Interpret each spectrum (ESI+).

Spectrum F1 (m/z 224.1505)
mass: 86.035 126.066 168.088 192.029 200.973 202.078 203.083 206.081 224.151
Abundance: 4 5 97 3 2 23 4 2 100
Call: C10H18N5O+; most likely C10H17N5O as [M+H]+. No structure assigned. Likely class: Triazines. This scan alone may not settle the call. (p = 0.75). Retention time: 4.1 min.
Possible structures for C10H17N5O [M+H]+ (probability): CC(C)(C)Nc1nc(NC2CC2)nc(=O)[nH]1 (0.16); C=CCOc1nc(N)nc(NC(C)(C)C)n1 (in silico) (0.10); none of these (0.74)
Fragment ions: 126.066 = C5H8N3O+; 168.088 = C6H10N5O+; 224.151 = precursor

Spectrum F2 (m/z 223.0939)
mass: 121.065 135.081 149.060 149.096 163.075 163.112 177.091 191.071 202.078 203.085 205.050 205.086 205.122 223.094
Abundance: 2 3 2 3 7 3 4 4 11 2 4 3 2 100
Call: C10H16NaO4+; most likely C10H16O4 as [M+Na]+. No structure assigned. Retention time: 4.1 min.

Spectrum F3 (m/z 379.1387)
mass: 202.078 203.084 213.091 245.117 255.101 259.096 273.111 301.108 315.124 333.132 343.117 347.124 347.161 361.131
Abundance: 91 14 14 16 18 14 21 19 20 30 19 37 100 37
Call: C19H23O8+; most likely C19H22O8 as [M+H]+. No structure assigned. (p = 0.84). Retention time: 4.1 min.
Fragment ions: 213.091 = C14H13O2+; 245.117 = C15H17O3+; 255.101 = C16H15O3+; 259.096 = C15H15O4+; 301.108 = C17H17O5+; 315.124 = C18H19O5+; 343.117 = C19H19O6+

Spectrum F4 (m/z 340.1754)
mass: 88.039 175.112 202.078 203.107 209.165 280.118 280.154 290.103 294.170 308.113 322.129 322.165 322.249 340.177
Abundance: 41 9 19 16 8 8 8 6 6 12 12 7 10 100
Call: C17H26NO6+; most likely C17H25NO6 as [M+H]+. No structure assigned. (p = 0.83). Retention time: 4.2 min.
Fragment ions: 88.039 = C3H6NO2+; 175.112 = C12H15O+; 203.107 = C13H15O2+; 280.118 = C14H18NO5+; 280.154 = C15H22NO4+; 294.170 = C16H24NO4+; 322.165 = C17H24NO5+; 340.177 = precursor

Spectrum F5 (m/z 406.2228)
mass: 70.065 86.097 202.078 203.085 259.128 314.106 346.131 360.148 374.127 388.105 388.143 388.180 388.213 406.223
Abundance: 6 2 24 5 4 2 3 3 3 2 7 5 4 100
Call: Mass differences fit H2O to 388.213. Low-mass fragments fit 86.097 C5H12N+, 70.065 C4H8N+. Ranked ion formulas (unconfirmed): C22H32NO6+ 0.42. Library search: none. Retention time: 4.1 min.

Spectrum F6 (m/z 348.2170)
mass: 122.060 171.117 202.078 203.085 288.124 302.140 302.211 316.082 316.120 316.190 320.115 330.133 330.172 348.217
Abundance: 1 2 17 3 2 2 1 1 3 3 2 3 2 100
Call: Tentative composition C20H30NO4+. Retention time: 4.1 min.

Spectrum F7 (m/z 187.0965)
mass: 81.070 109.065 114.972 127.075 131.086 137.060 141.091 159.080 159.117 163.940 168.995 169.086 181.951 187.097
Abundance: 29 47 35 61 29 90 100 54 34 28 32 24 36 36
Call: C9H15O4+; most likely C9H14O4 as [M+H]+. No structure assigned. (p = 0.88). Retention time: 4.1 min.
Fragment ions: 81.070 = C6H9+; 109.065 = C7H9O+; 127.075 = C7H11O2+; 137.060 = C8H9O2+; 141.091 = C8H13O2+; 169.086 = C9H13O3+; 187.097 = precursor

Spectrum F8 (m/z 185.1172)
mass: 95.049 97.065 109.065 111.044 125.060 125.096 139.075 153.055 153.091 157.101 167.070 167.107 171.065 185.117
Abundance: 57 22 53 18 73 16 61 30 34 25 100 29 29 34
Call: C10H17O3+; most likely C10H16O3 as [M+H]+. No structure assigned. (p = 0.87). Retention time: 4.1 min.
Fragment ions: 95.049 = C6H7O+; 97.065 = C6H9O+; 109.065 = C7H9O+; 111.044 = C6H7O2+; 125.060 = C7H9O2+; 125.096 = C8H13O+; 139.075 = C8H11O2+; 153.091 = C9H13O2+; 167.107 = C10H15O2+; 185.117 = precursor

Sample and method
Listed for the study as a whole: Synechococcus, environmental samples
Acquired on: Orbitrap Exploris 480
Method: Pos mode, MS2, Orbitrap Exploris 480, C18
Material: DOM extract with medium algal extract (15 ug)
Study: DOM Interlab Ring Trial LCMS - Lab 26
